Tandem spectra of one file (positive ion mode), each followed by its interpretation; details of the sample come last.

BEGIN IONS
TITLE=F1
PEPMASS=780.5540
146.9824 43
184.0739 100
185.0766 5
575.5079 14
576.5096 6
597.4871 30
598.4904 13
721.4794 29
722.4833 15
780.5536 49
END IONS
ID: Tentative composition C42H80NNaO8P+. (p = 0.62). It comes off at 8.9 min.
Peak assignments: 146.9824: C2H5NaO4P+; 575.5079: C40H65NO+•; 721.4794: C39H71NaO8P+ loss of C3H9N; 780.5536: precursor

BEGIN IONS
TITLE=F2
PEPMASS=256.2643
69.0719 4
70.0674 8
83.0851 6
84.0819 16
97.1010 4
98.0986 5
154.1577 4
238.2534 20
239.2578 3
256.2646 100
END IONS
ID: Likely formula C16H33NO ([M+H]+, ion C16H34NO+). This scan alone may not settle the call. (p = 0.78). It comes off at 9.2 min.
Peak assignments: 83.0851: C6H11+; 84.0819: C5H10N+; 97.1010: C7H13+; 238.2534: C16H32N+ loss of H2O; 256.2646: precursor

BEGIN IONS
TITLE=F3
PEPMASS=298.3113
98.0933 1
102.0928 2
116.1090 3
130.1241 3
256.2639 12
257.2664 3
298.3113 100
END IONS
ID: Likely formula C19H39NO ([M+H]+, ion C19H40NO+). Likely class: Fatty Acyls. (p = 0.82). It comes off at 9.3 min.
Peak assignments: 256.2639: C16H34NO+ loss of C3H6; 298.3113: precursor

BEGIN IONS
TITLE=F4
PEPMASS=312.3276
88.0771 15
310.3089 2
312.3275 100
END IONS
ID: Ion formula C20H42NO+; adduct and structure open. This scan alone may not settle the call. It comes off at 9.4 min.

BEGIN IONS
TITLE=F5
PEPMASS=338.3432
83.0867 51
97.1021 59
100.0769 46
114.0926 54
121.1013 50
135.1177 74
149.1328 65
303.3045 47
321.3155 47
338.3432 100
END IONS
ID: Tentatively the lipid FA 22:1 amide (C22H43NO, [M+H]+). (p = 0.98). It comes off at 9.7 min.
Peak assignments: 97.1021: C7H13+; 100.0769: C5H10NO+; 121.1013: C9H13+; 135.1177: C10H15+; 149.1328: C11H17+; 303.3045: C22H39+ loss of H2O + NH3; 321.3155: C22H41O+ loss of NH3; 338.3432: precursor

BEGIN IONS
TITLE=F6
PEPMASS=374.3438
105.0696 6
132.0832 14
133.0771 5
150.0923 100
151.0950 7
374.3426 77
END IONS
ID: Tentative composition C25H44NO+. (p = 0.53). It comes off at 9.9 min.
Peak assignments: 105.0696: C8H9+; 150.0923: C9H12NO+; 374.3426: precursor

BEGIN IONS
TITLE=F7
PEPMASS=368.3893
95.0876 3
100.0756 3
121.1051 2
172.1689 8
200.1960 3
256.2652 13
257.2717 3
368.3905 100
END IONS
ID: Ion formula C24H50NO+; adduct and structure open. This scan alone may not settle the call. (p = 0.98). It comes off at 10.3 min.
Possible structures (probability): cethexonium, CCCCCCCCCCCCCCCC[N+](C)(C)C1CCCCC1O as [M]+, p=0.30; 14-methyl-N-octylpentadecanamide, CCCCCCCCNC(=O)CCCCCCCCCCCCC(C)C as [M+H]+, p=0.07; N-octylhexadecanamide, CCCCCCCCCCCCCCCC(=O)NCCCCCCCC as [M+H]+, p=0.05; none of these, p=0.58
Peak assignments: 100.0756: C5H10NO+; 256.2652: C16H34NO+; 368.3905: precursor

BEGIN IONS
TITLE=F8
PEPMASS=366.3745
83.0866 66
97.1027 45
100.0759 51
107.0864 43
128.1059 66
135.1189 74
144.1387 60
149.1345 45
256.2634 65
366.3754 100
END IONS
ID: Ion formula C24H48NO+; adduct and structure open. This scan alone may not settle the call. It comes off at 10.3 min.

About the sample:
Source given for the study: food metagenome
Mass spectrometer: maXis
Sample: material: beef 10; method: dilution 5x
Data set: GFOP - subsets - Qemistree
Tags: food, global foodomics
